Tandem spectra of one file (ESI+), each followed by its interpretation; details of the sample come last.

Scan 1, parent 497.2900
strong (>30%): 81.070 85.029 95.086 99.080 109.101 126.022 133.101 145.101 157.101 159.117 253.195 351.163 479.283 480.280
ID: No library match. Formula: undetermined. Low-mass fragments fit 159.117 C12H15+, 157.101 C12H13+, 145.101 C11H13+, 133.101 C10H13+, 109.101 C8H13+, 95.086 C7H11+, 85.029 C4H5O2+, 81.070 C6H9+. Observed at 172 s.

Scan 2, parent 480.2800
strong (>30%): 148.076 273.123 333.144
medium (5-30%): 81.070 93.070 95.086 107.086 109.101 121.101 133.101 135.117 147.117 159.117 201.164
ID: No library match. Formula: undetermined. Low-mass fragments fit 159.117 C12H15+, 147.117 C11H15+, 135.117 C10H15+, 133.101 C10H13+, 121.101 C9H13+, 109.101 C8H13+, 107.086 C8H11+, 95.086 C7H11+, 93.070 C7H9+, 81.070 C6H9+. Observed at 180 s.

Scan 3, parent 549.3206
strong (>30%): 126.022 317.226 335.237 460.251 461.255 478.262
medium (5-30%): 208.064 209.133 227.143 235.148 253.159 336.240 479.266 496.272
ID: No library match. Formula candidates: C26H49N2O8S+ 0.30. Observed at 136 s.

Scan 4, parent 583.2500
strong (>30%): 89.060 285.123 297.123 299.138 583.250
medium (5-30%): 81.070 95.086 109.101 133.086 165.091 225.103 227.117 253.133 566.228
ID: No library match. Formula candidates: C27H39N2O12+ 0.21. Low-mass fragments fit 133.086 C6H13O3+, 109.101 C8H13+, 95.086 C7H11+, 89.060 C4H9O2+, 81.070 C6H9+. Possible markers: 133.086 (polyethylene glycol unit), 89.060 (polyethylene glycol unit). Observed at 218 s.

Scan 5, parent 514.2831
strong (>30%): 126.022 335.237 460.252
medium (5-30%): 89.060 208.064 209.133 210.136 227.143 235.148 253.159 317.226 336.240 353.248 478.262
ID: [M+H]+ of C26H43NO7S; best candidate, uncertain: 7-oxo-taurodeoxycholate, CC(CCC(=O)NCCS(=O)(=O)O)C1CCC2C3C(=O)CC4CC(O)CCC4(C)C3CC(O)C12C. Class: Steroids and steroid derivatives. Estimated probability 0.52. Observed at 151 s.
Peak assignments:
- 126.022 = C2H8NO3S+
- 208.064 = C7H14NO4S+
- 209.133 = C16H17+
- 227.143 = C16H19O+
- 235.148 = C18H19+
- 253.159 = C18H21O+
- 317.226 = C24H29+
- 335.237 = C24H31O+
- 353.248 = C24H33O2+
- 460.252 = C26H38NO4S+
- 478.262 = C26H40NO5S+
Ranked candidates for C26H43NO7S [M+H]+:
- 7-oxo-taurodeoxycholate, CC(CCC(=O)NCCS(=O)(=O)O)C1CCC2C3C(=O)CC4CC(O)CCC4(C)C3CC(O)C12C: 0.52
- not listed: 0.48

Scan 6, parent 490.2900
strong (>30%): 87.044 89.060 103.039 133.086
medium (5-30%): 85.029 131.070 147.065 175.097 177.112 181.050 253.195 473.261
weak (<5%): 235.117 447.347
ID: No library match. Formula candidates: C26H40N3O6+ 0.46; C22H46NNaO7P+ 0.41. Low-mass fragments fit 103.039 C4H7O3+, 89.060 C4H9O2+, 87.044 C4H7O2+, 85.029 C4H5O2+. Possible markers: 89.060 (polyethylene glycol unit). Observed at 121 s.

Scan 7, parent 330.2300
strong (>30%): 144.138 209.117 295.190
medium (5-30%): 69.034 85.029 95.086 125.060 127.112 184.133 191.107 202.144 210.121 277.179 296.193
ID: Composition C17H32NO5+; not identified further. Estimated probability 0.96. Observed at 167 s.
Peak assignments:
- 69.034 = C4H5O+
- 85.029 = C4H5O2+
- 95.086 = C7H11+
- 125.060 = C7H9O2+
- 127.112 = C8H15O+
- 184.133 = C10H18NO2+
- 202.144 = C10H20NO3+
- 277.179 = C17H25O3+
- 295.190 = C17H27O4+

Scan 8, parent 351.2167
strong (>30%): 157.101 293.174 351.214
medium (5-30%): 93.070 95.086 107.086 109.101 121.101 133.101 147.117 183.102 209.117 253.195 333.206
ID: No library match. Formula: undetermined. Neutral losses: H2O to 333.206. Low-mass fragments fit 157.101 C12H13+, 147.117 C11H15+, 133.101 C10H13+, 121.101 C9H13+, 109.101 C8H13+, 107.086 C8H11+, 95.086 C7H11+, 93.070 C7H9+. Observed at 171 s.

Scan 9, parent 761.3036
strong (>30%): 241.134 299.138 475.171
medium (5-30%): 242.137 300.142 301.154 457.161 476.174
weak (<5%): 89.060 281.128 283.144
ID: Ion C39H45N4O12+, likely [M+H]+ of C39H44N4O12; structure open. Class: Tetrapyrroles and derivatives. Estimated probability 0.93. Observed at 214 s.
Peak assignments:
- 89.060 = C4H9O2+
- 241.134 = C15H17N2O+
- 281.128 = C17H17N2O2+
- 299.138 = C17H19N2O3+
- 301.154 = C17H21N2O3+
- 457.161 = C23H25N2O8+
- 475.171 = C23H27N2O9+
Ranked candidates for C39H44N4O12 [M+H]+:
- Bilirubin glucuronide, C=CC1=C(C)C(=Cc2[nH]c(Cc3[nH]c(C=C4NC(=O)C(C)=C4C=C)c(C)c3CCC(=O)O)c(CCC(=O)OC3OC(C(=O)O)C(O)C(O)C3O)c2C)NC1=O: 0.25
- mono(glucosyluronic acid)bilirubin, C=CC1=C(C)C(=Cc2[nH]c(Cc3[nH]c(C=C4NC(=O)C(C)=C4C=C)c(C)c3CCC(=O)OC3OC(C(=O)O)C(O)C(O)C3O)c(CCC(=O)O)c2C)NC1=O: 0.21
- C=CC1=C(C)C(=Cc2[nH]c(Cc3[nH]c(C=C4NC(=O)C(C)=C4C=C)c(C)c3CCC(=O)O)c(CCC(=O)OC3C(O)OC(C(=O)O)C(O)C3O)c2C)NC1=O: 0.06
- not listed: 0.48

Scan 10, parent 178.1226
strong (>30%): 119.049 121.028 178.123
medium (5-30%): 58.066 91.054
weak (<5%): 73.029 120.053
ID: Composition C11H16NO+; not identified further. Estimated probability 1.00. Observed at 228 s.
Peak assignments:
- 58.066 = C3H8N+
- 91.054 = C7H7+
- 119.049 = C8H7O+
- 178.123 = C11H16NO+ (precursor)
Ranked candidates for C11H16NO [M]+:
- trimethyl(phenacyl)azanium, C[N+](C)(C)CC(=O)c1ccccc1: 0.38
- (2-formylphenyl)methyl-trimethylazanium, C[N+](C)(C)Cc1ccccc1C=O: 0.06
- (3-formylphenyl)methyl-trimethylazanium, C[N+](C)(C)Cc1cccc(C=O)c1: 0.05
- not listed: 0.51

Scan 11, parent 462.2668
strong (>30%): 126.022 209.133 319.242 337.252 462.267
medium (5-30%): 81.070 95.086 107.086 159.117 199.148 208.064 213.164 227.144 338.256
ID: Ion formula probably C26H40NO4S+. Estimated probability 0.64. Observed at 167 s.
Peak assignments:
- 81.070 = C6H9+
- 95.086 = C7H11+
- 107.086 = C8H11+
- 126.022 = C2H8NO3S+
- 159.117 = C12H15+
- 199.148 = C15H19+
- 208.064 = C7H14NO4S+
- 209.133 = C16H17+
- 213.164 = C16H21+
- 227.144 = C16H19O+
- 319.242 = C24H31+
- 337.252 = C24H33O+
- 462.267 = C26H40NO4S+ (precursor)

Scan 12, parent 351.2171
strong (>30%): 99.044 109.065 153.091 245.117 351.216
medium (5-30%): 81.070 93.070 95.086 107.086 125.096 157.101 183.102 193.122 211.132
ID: Composition C20H31O5+; not identified further. A better scan would help confirm this. Estimated probability 0.97. Observed at 157 s.
Peak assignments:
- 81.070 = C6H9+
- 93.070 = C7H9+
- 95.086 = C7H11+
- 99.044 = C5H7O2+
- 107.086 = C8H11+
- 109.065 = C7H9O+
- 125.096 = C8H13O+
- 153.091 = C9H13O2+
- 157.101 = C12H13+
- 183.102 = C10H15O3+
- 193.122 = C12H17O2+
- 211.132 = C12H19O3+
- 351.216 = C20H31O5+ (precursor)

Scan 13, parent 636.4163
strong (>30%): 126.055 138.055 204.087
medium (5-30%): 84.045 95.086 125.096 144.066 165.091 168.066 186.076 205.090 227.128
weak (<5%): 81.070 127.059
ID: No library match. Formula: undetermined. Low-mass fragments fit 144.066 C6H10NO3+, 95.086 C7H11+, 84.045 C4H6NO+. Possible markers: 84.045 (glutamate or glutamine fragment). Observed at 201 s.

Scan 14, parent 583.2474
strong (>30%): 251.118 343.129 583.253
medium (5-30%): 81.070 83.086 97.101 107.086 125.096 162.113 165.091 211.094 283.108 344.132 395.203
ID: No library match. Formula: undetermined. Low-mass fragments fit 162.113 C7H16NO3+, 125.096 C8H13O+, 107.086 C8H11+, 97.101 C7H13+, 83.086 C6H11+, 81.070 C6H9+. Observed at 207 s.

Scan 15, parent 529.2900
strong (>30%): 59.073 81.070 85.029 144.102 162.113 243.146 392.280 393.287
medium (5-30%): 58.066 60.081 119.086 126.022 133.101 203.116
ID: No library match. Formula candidates: C29H41N2O7+ 0.13. Low-mass fragments fit 133.101 C10H13+, 119.086 C9H11+, 85.029 C4H5O2+, 81.070 C6H9+, 60.081 C3H10N+, 58.066 C3H8N+. Possible markers: 85.029 (the acylcarnitine marker). Observed at 163 s.

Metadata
Species: Homo sapiens
Mass spectrometer: Q Exactive
Study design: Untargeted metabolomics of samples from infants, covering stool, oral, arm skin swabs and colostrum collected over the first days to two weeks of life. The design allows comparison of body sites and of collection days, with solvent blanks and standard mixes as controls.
Run details: time: day 6; method: C18 reverse phase, positive ESI, Q Exactive; extract: ethanol-water (9:1); material: feces
